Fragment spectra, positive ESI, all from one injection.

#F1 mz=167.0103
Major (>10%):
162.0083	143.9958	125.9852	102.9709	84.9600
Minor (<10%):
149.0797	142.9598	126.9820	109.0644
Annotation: Likely inorganic or metal-containing ion. Observed at 1.1 min.

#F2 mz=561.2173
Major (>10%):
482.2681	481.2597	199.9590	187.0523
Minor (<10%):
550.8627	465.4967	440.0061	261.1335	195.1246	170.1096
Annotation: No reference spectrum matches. No formula scored well. Mass differences fit SO3 to 481.2597. Observed at 2.5 min.

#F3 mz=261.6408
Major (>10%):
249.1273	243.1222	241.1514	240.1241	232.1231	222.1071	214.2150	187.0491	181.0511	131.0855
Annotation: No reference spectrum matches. No formula scored well. Observed at 4.4 min.

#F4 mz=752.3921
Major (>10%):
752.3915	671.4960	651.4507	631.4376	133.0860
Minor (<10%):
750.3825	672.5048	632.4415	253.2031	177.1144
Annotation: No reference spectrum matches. No formula scored well. Observed at 6.0 min.

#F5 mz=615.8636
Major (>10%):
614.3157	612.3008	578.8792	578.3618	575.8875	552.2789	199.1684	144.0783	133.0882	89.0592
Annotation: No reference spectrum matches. No formula scored well. Small ions: 89.0592 C4H9O2+. Observed at 6.0 min.

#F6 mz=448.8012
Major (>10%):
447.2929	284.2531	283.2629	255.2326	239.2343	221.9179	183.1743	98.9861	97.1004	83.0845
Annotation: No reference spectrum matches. No formula scored well. Small ions: 97.1004 C7H13+, 83.0845 C6H11+. Observed at 7.4 min.

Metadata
Source: Homo sapiens
Mass spectrometer: maXis
Preparation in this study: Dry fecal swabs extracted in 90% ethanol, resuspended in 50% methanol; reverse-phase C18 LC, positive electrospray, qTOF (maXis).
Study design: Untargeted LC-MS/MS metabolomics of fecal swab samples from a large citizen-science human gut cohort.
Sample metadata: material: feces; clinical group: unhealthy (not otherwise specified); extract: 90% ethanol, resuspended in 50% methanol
Study: AmericanGut3K dataset
